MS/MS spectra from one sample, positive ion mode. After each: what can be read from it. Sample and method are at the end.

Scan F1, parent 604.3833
87.044  344 <C4H7O2+>
121.064  174 <C8H9O+>
163.075  118 <C10H11O2+>
177.127  999 <C12H17O+>
207.102  618 <C12H15O3+>
219.137  80 <C14H19O2+>
263.164  704 <C16H23O3+>
Annotation: Likely Cc1cc(CCC(=O)OCCOCCOCCOC(=O)CCc2cc(C)c(O)c(C(C)(C)C)c2)cc(C(C)(C)C)c1O (C34H50O8, [M+NH4]+). Class: Benzene and substituted derivatives. Estimated probability 0.85. Retention 7.6 min.
Chance of each structure for C34H50O8 [M+NH4]+: Cc1cc(CCC(=O)OCCOCCOCCOC(=O)CCc2cc(C)c(O)c(C(C)(C)C)c2)cc(C(C)(C)C)c1O (85%); not listed (15%)

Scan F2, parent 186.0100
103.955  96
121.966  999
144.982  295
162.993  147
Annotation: Likely inorganic or metal-containing ion. Estimated probability 0.80. Retention 7.0 min.

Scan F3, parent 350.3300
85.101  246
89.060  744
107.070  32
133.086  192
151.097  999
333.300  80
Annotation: Unassigned. Retention 6.3 min.

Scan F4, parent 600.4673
85.101  156 <C6H13+>
89.060  999 <C4H9O2+>
117.091  61 <C6H13O2+>
133.086  535 <C6H13O3+>
177.112  158 <C8H17O4+>
257.247  64 <C16H33O2+>
415.255  52 <C18H39O10+>
583.442  72 <C30H63O10+>
Annotation: Tentatively CCCCCCCCCCOCC(C)OCC(C)OCCOCCOCCOCCOCCOCCOCCO or a related isomer (C30H62O10, [M+NH4]+). Class: Organooxygen compounds. Estimated probability 0.50. Retention 6.2 min.
Chance of each structure for C30H62O10 [M+NH4]+: CCCCCCCCCCOCC(C)OCC(C)OCCOCCOCCOCCOCCOCCOCCO (50%); Polidocanol, CCCCCCCCCCCCOCCOCCOCCOCCOCCOCCOCCOCCOCCO (3%); not listed (47%)

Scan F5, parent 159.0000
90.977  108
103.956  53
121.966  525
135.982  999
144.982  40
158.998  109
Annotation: Likely inorganic or metal-containing ion. Estimated probability 0.80. Retention 7.5 min.

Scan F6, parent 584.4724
85.101  169 <C6H13+>
87.044  31
89.060  999 <C4H9O2+>
117.091  46 <C6H13O2+>
133.086  668 <C6H13O3+>
177.112  190 <C8H17O4+>
241.253  45 <C16H33O+>
285.279  43 <C18H37O2+>
329.304  46
335.747  30
371.228  50 <C16H35O9+>
447.345  38
567.445  60 <C30H63O9+>
584.478  52 <C30H66NO9+ (precursor)>
Annotation: Tentatively CCCCCCCCCCCCCCOCCOCCOCCOCCOCCOCCOCCOCCO or a related isomer (C30H62O9, [M+NH4]+). Class: Organooxygen compounds. Estimated probability 0.65. Retention 6.6 min.
Chance of each structure for C30H62O9 [M+NH4]+: CCCCCCCCCCCCCCOCCOCCOCCOCCOCCOCCOCCOCCO (65%); not listed (35%)

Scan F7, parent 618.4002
87.044  235 <C4H7O2+>
121.065  128 <C8H9O+>
135.080  220 <C9H11O+>
163.075  82 <C10H11O2+>
177.092  110 <C11H13O2+>
177.127  738 <C12H17O+>
191.143  999 <C13H19O+>
207.102  483 <C12H15O3+>
219.138  65 <C14H19O2+>
221.117  238 <C13H17O3+>
233.154  93 <C15H21O2+>
263.164  528 <C16H23O3+>
277.179  784 <C17H25O3+>
Annotation: C35H56NO8+; most likely C35H52O8 as [M+NH4]+. No structure assigned. Class: Benzene and substituted derivatives. Estimated probability 0.94. Retention 6.2 min.
Chance of each structure for C35H52O8 [M+NH4]+: COc1c(C)cc(CCC(=O)OCCOCCOCCOC(=O)CCc2cc(C)c(O)c(C(C)(C)C)c2)cc1C(C)(C)C (6%); CCC(C)(C)c1cc(CCC(=O)OCCOCCOCCOC(=O)CCc2cc(C)c(O)c(C(C)(C)C)c2)cc(C)c1O (in silico) (5%); Cc1cc(CCC(=O)OCCOCCOCCOC(=O)CCc2cc(C(C)(C)C)c(O)c(C)c2C)cc(C(C)(C)C)c1O (in silico) (3%); not listed (86%)

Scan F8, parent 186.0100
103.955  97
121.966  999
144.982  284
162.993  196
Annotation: Likely inorganic or metal-containing ion. Estimated probability 0.80. Retention 7.8 min.

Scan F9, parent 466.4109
85.101  189 <C6H13+>
89.060  999
97.101  30
133.086  522
151.097  33
177.112  95
239.148  224 <C10H23O6+>
449.383  230 <C25H53O6+>
Annotation: Tentatively CCCCCCCCCCCCCCCOCCOCCOCCOCCOCCO or a related isomer (C25H52O6, [M+NH4]+). Class: Organooxygen compounds. Estimated probability 0.53. Retention 6.9 min.
Chance of each structure for C25H52O6 [M+NH4]+: CCCCCCCCCCCCCCCOCCOCCOCCOCCOCCO (53%); not listed (47%)

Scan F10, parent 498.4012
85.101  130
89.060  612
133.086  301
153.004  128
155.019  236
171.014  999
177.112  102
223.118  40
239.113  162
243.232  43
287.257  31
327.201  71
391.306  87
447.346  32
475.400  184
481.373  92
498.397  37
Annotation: Unassigned. Retention 6.1 min.

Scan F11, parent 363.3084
83.086  53 <C6H11+>
85.101  81 <C6H13+>
89.060  999
133.086  313
137.087  48
151.096  68 <C6H15O4+>
175.028  47
195.123  236 <C8H19O5+>
326.860  49
Annotation: Tentatively 3,6,9,12-Tetraoxatetracosan-1-ol, CCCCCCCCCCCCOCCOCCOCCOCCO or a related isomer (C20H42O5, [M+H]+). Class: Organooxygen compounds. Estimated probability 0.56. Retention 6.3 min.
Chance of each structure for C20H42O5 [M+H]+: 3,6,9,12-Tetraoxatetracosan-1-ol, CCCCCCCCCCCCOCCOCCOCCOCCO (29%); 2-[2-[2-[2-(3-methylundecoxy)ethoxy]ethoxy]ethoxy]ethanol, CCCCCCCCC(C)CCOCCOCCOCCOCCO (3%); not listed (68%)

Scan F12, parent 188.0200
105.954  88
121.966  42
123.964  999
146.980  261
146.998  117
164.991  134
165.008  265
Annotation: Likely inorganic or metal-containing ion. Estimated probability 0.80. Retention 7.0 min.

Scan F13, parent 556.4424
85.101  191 <C6H13+>
89.060  999 <C4H9O2+>
97.101  60 <C7H13+>
117.091  90 <C6H13O2+>
133.086  637 <C6H13O3+>
177.112  211 <C8H17O4+>
257.248  118 <C16H33O2+>
301.273  61 <C18H37O3+>
371.228  88 <C16H35O9+>
539.416  146 <C28H59O9+>
Annotation: Tentatively Octaethylene glycol monododecyl ether, CCCCCCCCCCCCOCCOCCOCCOCCOCCOCCOCCOCCO or a related isomer (C28H58O9, [M+NH4]+). Class: Organooxygen compounds. Estimated probability 0.58. Retention 6.3 min.
Chance of each structure for C28H58O9 [M+NH4]+: Octaethylene glycol monododecyl ether, CCCCCCCCCCCCOCCOCCOCCOCCOCCOCCOCCOCCO (58%); not listed (42%)

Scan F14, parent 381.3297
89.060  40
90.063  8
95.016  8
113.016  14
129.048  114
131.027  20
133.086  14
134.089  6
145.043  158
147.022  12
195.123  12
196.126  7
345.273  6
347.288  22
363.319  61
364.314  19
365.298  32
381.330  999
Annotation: Mass differences fit H2O to 363.319. Retention 6.3 min.

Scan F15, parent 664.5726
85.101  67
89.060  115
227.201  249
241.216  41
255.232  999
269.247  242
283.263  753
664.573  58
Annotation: Formula candidates: C37H78NO8+, score 0.87. Assuming C37H78NO8+: main product ions: 283.263 C18H35O2+, 269.247 C17H33O2+, 255.232 C16H31O2+, 241.216 C15H29O2+, 227.201 C14H27O2+, 85.101 C6H13+. Retention 6.6 min.

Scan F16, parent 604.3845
87.044  335 <C4H7O2+>
121.065  152 <C8H9O+>
163.075  111 <C10H11O2+>
177.127  999 <C12H17O+>
207.102  599 <C12H15O3+>
219.138  71 <C14H19O2+>
263.164  644 <C16H23O3+>
475.233  31
Annotation: Likely Cc1cc(CCC(=O)OCCOCCOCCOC(=O)CCc2cc(C)c(O)c(C(C)(C)C)c2)cc(C(C)(C)C)c1O (C34H50O8, [M+NH4]+). Class: Benzene and substituted derivatives. Estimated probability 0.85. Retention 6.8 min.
Chance of each structure for C34H50O8 [M+NH4]+: Cc1cc(CCC(=O)OCCOCCOCCOC(=O)CCc2cc(C)c(O)c(C(C)(C)C)c2)cc(C(C)(C)C)c1O (85%); not listed (15%)

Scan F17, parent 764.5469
125.133  83 <C9H17+>
135.117  265 <C10H15+>
173.133  335 <C13H17+>
177.164  315 <C13H21+>
189.163  128 <C14H21+>
255.210  57 <C19H27+>
259.242  999 <C19H31+>
443.278  141 <C27H39O5+>
Annotation: Best ion formula, uncertain: C47H74NO7+. Estimated probability 0.51. Retention 6.2 min.

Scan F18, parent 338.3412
81.070  344 <C6H9+>
83.086  601 <C6H11+>
93.070  172 <C7H9+>
95.085  406 <C7H11+>
97.065  219 <C6H9O+>
97.101  690 <C7H13+>
107.085  216 <C8H11+>
109.101  312 <C8H13+>
111.080  172 <C7H11O+>
111.117  363 <C8H15+>
114.091  186 <C6H12NO+>
121.101  281 <C9H13+>
123.117  166 <C9H15+>
135.117  347 <C10H15+>
149.132  250 <C11H17+>
303.304  369 <C22H39+>
321.315  402 <C22H41O+>
338.341  999 <C22H44NO+ (precursor)>
Annotation: C22H44NO+; most likely C22H43NO as [M+H]+. No structure assigned. Class: Fatty Acyls. Estimated probability 0.98. Retention 7.8 min.

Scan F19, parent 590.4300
85.101  215 <C6H13+>
87.044  156 <C4H7O2+>
89.060  999
121.065  303 <C8H9O+>
133.086  631
135.080  44 <C9H11O+>
147.080  108 <C10H11O+>
149.096  45 <C10H13O+>
165.091  143 <C10H13O2+>
177.112  138
209.117  41 <C12H17O3+>
247.206  264 <C17H27O+>
291.231  420 <C19H31O2+>
335.259  51
447.256  48
573.397  143 <C31H57O9+>
590.432  45 <C31H60NO9+ (precursor)>
Annotation: Tentatively CCCCCCCCCc1ccc(OCCOCCOCCOCCOCCOCCOCCOCCO)cc1 or a related isomer (C31H56O9, [M+NH4]+). Class: Phenol ethers. Estimated probability 0.52. Retention 6.1 min.
Chance of each structure for C31H56O9 [M+NH4]+: CCCCCCCCCc1ccc(OCCOCCOCCOCCOCCOCCOCCOCCO)cc1 (30%); CCCCCCC(C)(C)c1ccc(OCCOCCOCCOCCOCCOCCOCCOCCO)cc1 (20%); not listed (50%)

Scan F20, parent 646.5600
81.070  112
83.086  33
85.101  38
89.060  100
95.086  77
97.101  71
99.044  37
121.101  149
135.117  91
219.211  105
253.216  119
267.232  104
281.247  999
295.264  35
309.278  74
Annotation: Formula candidates: C37H76NO7+, score 0.64. Top candidate: [M+NH4]+ of C37H72O7. Assuming C37H76NO7+: assigned ions: 309.278 C20H37O2+, 281.247 C18H33O2+, 267.232 C17H31O2+, 253.216 C16H29O2+, 219.211 C16H27+, 135.117 C10H15+, 121.101 C9H13+, 97.101 C7H13+, 95.086 C7H11+, 81.070 C6H9+. Retention 7.3 min.

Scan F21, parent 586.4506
85.101  209 <C6H13+>
87.044  98 <C4H7O2+>
89.060  999 <C4H9O2+>
117.091  44 <C6H13O2+>
133.086  426 <C6H13O3+>
177.113  115 <C8H17O4+>
243.232  39
569.425  67 <C29H61O10+>
586.445  98
Annotation: Likely CCCCCCCCCCCOCCOCCOCCOCCOCCOCCOCCOCCOCCO or a close isomer (C29H60O10, [M+NH4]+). Class: Organooxygen compounds. Estimated probability 0.70. Retention 6.1 min.
Chance of each structure for C29H60O10 [M+NH4]+: CCCCCCCCCCCOCCOCCOCCOCCOCCOCCOCCOCCOCCO (70%); not listed (30%)

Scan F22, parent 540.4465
83.086  31
85.101  173 <C6H13+>
87.044  31
89.060  999
97.101  54 <C7H13+>
117.091  70 <C6H13O2+>
133.086  481
177.112  165
327.201  88 <C14H31O8+>
523.421  155 <C28H59O8+>
Annotation: Tentatively CCCCCCCCCCCCCCOCCOCCOCCOCCOCCOCCOCCO or a related isomer (C28H58O8, [M+NH4]+). Class: Organooxygen compounds. Estimated probability 0.52. Retention 6.7 min.
Chance of each structure for C28H58O8 [M+NH4]+: CCCCCCCCCCCCCCOCCOCCOCCOCCOCCOCCOCCO (52%); not listed (48%)

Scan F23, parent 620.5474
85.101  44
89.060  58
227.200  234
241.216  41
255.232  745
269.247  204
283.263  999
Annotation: Formula candidates: C35H74NO7+, score 0.43. Retention 6.9 min.

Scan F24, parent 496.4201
85.101  200 <C6H13+>
89.060  999
97.101  32
133.086  604
177.112  188
283.174  171 <C12H27O7+>
285.278  70
479.395  230 <C26H55O7+>
Annotation: Tentatively 3,6,9,12,15,18-Hexaoxadotriacontan-1-ol, CCCCCCCCCCCCCCOCCOCCOCCOCCOCCOCCO or a related isomer (C26H54O7, [M+NH4]+). Class: Organooxygen compounds. Estimated probability 0.59. Retention 6.7 min.
Chance of each structure for C26H54O7 [M+NH4]+: 3,6,9,12,15,18-Hexaoxadotriacontan-1-ol, CCCCCCCCCCCCCCOCCOCCOCCOCCOCCOCCO (59%); not listed (41%)

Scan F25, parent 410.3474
85.101  208 <C6H13+>
89.060  999
133.086  633
151.097  52 <C6H15O4+>
177.112  138
195.122  39
239.149  313 <C10H23O6+>
243.233  61
393.322  377 <C21H45O6+>
Annotation: Tentatively 2-[2-[2-[2-(2-undecoxyethoxy)ethoxy]ethoxy]ethoxy]ethanol, CCCCCCCCCCCOCCOCCOCCOCCOCCO or a related isomer (C21H44O6, [M+NH4]+). Class: Organooxygen compounds. Estimated probability 0.66. Retention 6.1 min.
Chance of each structure for C21H44O6 [M+NH4]+: 2-[2-[2-[2-(2-undecoxyethoxy)ethoxy]ethoxy]ethoxy]ethanol, CCCCCCCCCCCOCCOCCOCCOCCOCCO (66%); CC(C)CCCCCCCCOCCOCCOCCOCCOCCO (5%); not listed (29%)

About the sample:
Acquired on: Q Exactive
Run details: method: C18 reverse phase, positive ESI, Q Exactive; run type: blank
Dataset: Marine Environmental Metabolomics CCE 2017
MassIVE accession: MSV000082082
